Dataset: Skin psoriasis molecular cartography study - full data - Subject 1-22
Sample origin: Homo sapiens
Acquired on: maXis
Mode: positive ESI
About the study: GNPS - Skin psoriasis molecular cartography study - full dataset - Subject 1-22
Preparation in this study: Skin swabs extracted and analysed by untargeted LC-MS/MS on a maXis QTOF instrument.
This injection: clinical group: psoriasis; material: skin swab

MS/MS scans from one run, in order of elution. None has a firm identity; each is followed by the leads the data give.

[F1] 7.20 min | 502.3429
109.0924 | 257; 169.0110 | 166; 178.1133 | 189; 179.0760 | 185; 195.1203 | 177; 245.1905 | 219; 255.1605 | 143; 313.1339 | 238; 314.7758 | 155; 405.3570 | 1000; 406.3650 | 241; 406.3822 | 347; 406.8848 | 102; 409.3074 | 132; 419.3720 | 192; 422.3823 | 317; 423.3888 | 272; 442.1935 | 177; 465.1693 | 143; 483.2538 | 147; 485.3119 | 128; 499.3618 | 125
Best ion formula, uncertain: C23H52NO8S+. A better scan would help confirm this.

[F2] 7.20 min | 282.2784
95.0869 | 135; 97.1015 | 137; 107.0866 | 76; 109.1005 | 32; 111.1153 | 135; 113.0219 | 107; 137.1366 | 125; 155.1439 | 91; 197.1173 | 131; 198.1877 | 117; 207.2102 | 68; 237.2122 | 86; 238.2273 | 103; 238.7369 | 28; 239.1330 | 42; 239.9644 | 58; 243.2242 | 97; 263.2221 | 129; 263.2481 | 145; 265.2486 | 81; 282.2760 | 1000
By mass alone: 155.1439 C10H19O+, 97.1015 C7H13+. No confident formula. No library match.

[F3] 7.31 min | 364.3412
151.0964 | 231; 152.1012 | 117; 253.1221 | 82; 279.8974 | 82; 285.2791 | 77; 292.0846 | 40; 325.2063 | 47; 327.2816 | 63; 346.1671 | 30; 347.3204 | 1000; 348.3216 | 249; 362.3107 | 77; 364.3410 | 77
Best ion formula, uncertain: C20H46NO4+. Another ion of the same compound would help confirm this. Much of the strong signal is not assigned to this ion.

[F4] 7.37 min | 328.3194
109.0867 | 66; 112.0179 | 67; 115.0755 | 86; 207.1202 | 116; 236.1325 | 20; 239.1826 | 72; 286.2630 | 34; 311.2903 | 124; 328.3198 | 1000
Best ion formula, uncertain: C20H42NO2+. A better scan would help confirm this.

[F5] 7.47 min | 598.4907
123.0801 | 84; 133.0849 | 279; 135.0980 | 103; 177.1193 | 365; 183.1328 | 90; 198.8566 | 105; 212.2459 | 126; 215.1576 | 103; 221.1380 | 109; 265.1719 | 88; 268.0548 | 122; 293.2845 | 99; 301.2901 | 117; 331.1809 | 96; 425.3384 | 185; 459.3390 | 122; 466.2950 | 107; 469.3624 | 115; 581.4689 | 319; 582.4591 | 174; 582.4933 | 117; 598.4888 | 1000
Best ion formula, uncertain: C31H68NO9+. A better scan would help confirm this.

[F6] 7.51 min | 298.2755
81.0702 | 24; 83.0868 | 34; 89.0579 | 47; 95.0860 | 53 "C7H11+"; 97.0983 | 46; 109.1064 | 24; 123.1172 | 56 "C9H15+"; 125.1015 | 22; 153.0761 | 21; 161.1339 | 23; 239.2342 | 444; 240.2372 | 80; 257.2465 | 1000 "C16H33O2+ loss of C2H3N"; 258.2510 | 134; 259.2609 | 25; 275.2582 | 114
Composition C18H36NO2+; not identified further. A better scan would help confirm this.

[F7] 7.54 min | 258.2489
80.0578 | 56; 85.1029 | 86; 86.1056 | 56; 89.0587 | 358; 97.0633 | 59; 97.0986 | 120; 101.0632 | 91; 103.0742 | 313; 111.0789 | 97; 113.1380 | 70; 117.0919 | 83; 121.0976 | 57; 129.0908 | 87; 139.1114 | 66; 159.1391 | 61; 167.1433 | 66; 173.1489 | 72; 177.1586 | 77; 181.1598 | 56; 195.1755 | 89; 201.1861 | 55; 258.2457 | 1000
No confident formula. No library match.

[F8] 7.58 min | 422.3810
89.0603 | 32; 127.1427 | 28; 139.1479 | 44 "C10H19+"; 151.0964 | 49 "C6H15O4+"; 173.1256 | 32; 177.1112 | 113; 189.1092 | 30; 195.1244 | 280; 245.2241 | 54; 249.2634 | 37; 251.0522 | 53; 276.1227 | 23; 278.2057 | 32; 403.9783 | 28; 405.3571 | 1000 "C23H49O5+ loss of NH3"; 405.4565 | 22; 406.3648 | 263; 407.3697 | 31; 420.3665 | 21
Best ion formula, uncertain: C23H52NO5+. A better scan would help confirm this.
Chance of each structure for C23H48O5 [M+NH4]+: 2-[2-[2-(2-pentadecoxyethoxy)ethoxy]ethoxy]ethanol, CCCCCCCCCCCCCCCOCCOCCOCCOCCO, p=24% | none of these, p=76%

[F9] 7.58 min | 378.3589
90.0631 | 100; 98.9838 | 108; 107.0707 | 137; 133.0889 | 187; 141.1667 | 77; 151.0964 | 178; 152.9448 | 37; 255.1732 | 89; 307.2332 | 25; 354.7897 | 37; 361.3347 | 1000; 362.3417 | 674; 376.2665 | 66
Composition C21H48NO4+; not identified further. A better scan would help confirm this.

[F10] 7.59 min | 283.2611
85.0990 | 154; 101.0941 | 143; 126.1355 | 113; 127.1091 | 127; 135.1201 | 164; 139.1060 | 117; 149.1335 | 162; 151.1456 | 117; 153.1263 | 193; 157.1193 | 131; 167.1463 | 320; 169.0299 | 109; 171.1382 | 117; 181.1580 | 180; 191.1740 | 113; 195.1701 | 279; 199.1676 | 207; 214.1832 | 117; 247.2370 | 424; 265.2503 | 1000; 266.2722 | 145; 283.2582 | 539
Mass differences fit H2O to 265.2503. No confident formula. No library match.

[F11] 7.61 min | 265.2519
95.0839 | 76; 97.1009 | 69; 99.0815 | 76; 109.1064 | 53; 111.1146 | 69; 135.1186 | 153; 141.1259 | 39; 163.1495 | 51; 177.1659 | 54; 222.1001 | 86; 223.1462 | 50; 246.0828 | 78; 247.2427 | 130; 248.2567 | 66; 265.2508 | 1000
Likely formula C18H32O ([M+H]+, ion C18H33O+).

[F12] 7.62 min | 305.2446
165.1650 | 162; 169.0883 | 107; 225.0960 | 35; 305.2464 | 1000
Best ion formula, uncertain: C20H33O2+. A better scan would help confirm this.

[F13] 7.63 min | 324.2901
95.0854 | 116 "C7H11+"; 97.0997 | 194; 101.0585 | 86 "C5H9O2+"; 109.1013 | 120 "C8H13+"; 113.1344 | 86; 121.1034 | 199; 141.1647 | 95 "C10H21+"; 151.1503 | 108; 167.1443 | 184; 177.1654 | 91; 181.1597 | 173 "C12H21O+"; 191.1754 | 103; 195.1738 | 163 "C13H23O+"; 209.1845 | 90; 213.1853 | 77 "C13H25O2+"; 241.2220 | 85; 247.2449 | 392; 248.2471 | 159; 265.2530 | 1000 "C18H33O+ loss of C2H5NO"; 266.2645 | 100; 283.2644 | 670 "C18H35O2+ loss of C2H3N"; 284.2702 | 85
Best ion formula, uncertain: C20H38NO2+. A better scan would help confirm this.

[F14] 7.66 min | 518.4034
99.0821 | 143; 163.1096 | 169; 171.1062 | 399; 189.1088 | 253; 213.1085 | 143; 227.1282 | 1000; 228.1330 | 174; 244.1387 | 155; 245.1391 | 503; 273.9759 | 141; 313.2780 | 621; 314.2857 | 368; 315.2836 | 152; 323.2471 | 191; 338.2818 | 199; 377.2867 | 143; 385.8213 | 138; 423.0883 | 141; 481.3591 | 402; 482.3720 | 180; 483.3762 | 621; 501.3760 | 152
Composition C28H56NO7+; not identified further. A better scan would help confirm this. Much of the strong signal is not assigned to this ion.

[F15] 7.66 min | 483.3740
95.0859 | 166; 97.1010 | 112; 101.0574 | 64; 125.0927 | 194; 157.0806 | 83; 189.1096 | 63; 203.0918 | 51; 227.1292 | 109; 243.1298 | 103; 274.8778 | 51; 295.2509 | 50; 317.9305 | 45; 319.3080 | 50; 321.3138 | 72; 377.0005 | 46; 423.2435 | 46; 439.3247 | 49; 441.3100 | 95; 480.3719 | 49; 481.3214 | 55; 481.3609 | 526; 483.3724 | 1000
By mass alone: 97.1010 C7H13+, 95.0859 C7H11+. No confident formula. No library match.

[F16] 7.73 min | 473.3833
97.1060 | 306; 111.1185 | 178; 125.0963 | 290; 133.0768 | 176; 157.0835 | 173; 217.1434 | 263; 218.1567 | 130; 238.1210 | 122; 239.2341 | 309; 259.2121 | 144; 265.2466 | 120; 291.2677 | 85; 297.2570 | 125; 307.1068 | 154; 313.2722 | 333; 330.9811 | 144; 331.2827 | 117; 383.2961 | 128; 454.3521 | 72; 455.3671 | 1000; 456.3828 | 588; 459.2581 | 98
Best ion formula, uncertain: C27H53O6+. A better scan would help confirm this.

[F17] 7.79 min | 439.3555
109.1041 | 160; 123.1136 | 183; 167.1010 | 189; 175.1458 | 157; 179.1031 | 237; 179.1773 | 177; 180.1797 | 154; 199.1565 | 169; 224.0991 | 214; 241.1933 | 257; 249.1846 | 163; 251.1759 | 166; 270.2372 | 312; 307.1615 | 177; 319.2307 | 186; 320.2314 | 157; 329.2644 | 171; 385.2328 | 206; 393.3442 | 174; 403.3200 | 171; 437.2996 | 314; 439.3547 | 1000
Composition C30H47O2+; not identified further. A better scan would help confirm this. Much of the strong signal is not assigned to this ion.

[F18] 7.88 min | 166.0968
84.0447 | 91 "C4H6NO+ loss of C4H6N2"; 124.0877 | 233 "C6H10N3+ loss of C2H2O"; 125.0962 | 78; 151.0022 | 72; 166.0975 | 1000 "C8H12N3O+ precursor"
Best ion formula, uncertain: C8H12N3O+.

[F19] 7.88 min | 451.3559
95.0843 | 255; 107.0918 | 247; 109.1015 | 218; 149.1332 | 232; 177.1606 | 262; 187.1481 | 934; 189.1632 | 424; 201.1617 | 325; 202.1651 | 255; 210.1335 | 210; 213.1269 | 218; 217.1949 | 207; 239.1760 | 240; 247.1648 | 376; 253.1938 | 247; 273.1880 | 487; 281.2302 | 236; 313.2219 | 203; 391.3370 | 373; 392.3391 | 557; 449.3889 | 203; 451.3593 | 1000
[M+H-H2O]+ of C31H48O3; a weak lead is methyl betulonate, C=C(C)C1CCC2(C(=O)OC)CCC3(C)C(CCC4C5(C)CCC(=O)C(C)(C)C5CCC43C)C12 or something close to it.

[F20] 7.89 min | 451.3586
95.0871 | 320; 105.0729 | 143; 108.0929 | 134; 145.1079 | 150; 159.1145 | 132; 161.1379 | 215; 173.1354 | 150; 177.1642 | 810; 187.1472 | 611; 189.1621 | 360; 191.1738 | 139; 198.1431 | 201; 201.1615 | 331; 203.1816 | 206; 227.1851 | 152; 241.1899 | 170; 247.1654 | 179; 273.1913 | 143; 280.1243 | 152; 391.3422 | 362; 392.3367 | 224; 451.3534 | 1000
Best ion formula, uncertain: C31H47O2+. Much of the strong signal is not assigned to this ion.

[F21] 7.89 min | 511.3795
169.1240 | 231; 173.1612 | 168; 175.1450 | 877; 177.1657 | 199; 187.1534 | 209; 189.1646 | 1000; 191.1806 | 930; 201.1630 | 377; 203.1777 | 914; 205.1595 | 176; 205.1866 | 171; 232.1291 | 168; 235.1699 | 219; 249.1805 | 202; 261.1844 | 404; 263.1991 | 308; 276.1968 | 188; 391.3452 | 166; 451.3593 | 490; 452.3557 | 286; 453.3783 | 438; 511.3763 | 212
Composition C33H51O4+; not identified further.

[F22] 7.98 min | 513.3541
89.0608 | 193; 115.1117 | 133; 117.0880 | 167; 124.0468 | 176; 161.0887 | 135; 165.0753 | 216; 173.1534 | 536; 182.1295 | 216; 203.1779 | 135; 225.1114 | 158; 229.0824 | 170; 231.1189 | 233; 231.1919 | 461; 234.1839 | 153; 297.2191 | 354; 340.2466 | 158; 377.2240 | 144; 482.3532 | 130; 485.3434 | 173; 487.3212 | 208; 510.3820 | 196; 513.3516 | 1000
By mass alone: 89.0608 C4H9O2+. Possible markers: 89.0608 (polyethylene glycol unit). No confident formula. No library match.
